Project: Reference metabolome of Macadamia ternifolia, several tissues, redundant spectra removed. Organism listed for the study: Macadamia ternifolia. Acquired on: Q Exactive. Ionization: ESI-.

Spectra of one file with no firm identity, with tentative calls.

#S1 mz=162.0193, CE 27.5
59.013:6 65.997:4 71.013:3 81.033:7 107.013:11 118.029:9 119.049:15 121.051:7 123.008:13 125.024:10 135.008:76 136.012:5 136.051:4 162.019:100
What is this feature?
Mass differences fit HCN to 135.008, CO2 to 118.029. No formula scored well. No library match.

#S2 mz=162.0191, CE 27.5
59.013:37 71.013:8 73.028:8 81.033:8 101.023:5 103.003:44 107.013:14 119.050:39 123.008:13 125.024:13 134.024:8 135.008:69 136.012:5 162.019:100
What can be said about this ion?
Mass differences fit HCN to 135.008, CO to 134.024. No formula scored well. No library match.

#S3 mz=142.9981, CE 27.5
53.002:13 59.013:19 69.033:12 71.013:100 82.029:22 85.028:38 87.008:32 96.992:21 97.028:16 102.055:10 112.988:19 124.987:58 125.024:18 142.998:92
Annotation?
Tentative composition C5H3O5-. This spectrum alone may not be enough to confirm it.

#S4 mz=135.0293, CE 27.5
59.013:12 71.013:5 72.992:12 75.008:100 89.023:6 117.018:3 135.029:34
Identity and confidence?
The ion is C4H7O5-.

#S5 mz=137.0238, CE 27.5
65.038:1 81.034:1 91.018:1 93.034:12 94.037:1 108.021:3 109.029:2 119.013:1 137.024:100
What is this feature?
Mass differences fit CO to 109.029, CO2 to 93.034. Low-mass fragments fit 108.021 C4H2N3O-. No formula scored well. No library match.

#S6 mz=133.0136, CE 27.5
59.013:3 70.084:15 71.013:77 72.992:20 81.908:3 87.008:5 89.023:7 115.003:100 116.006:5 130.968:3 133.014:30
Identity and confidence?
Mass differences fit H2O to 115.003, C2H4O2 to 72.992. No formula scored well. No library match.

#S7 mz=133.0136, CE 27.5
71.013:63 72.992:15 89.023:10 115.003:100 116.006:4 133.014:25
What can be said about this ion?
Mass differences fit H2O to 115.003, C2H4O2 to 72.992. No formula scored well. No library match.

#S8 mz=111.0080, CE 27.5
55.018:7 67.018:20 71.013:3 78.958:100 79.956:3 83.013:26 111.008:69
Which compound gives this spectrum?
Mass differences fit CO to 83.013, CO2 to 67.018. No formula scored well. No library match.
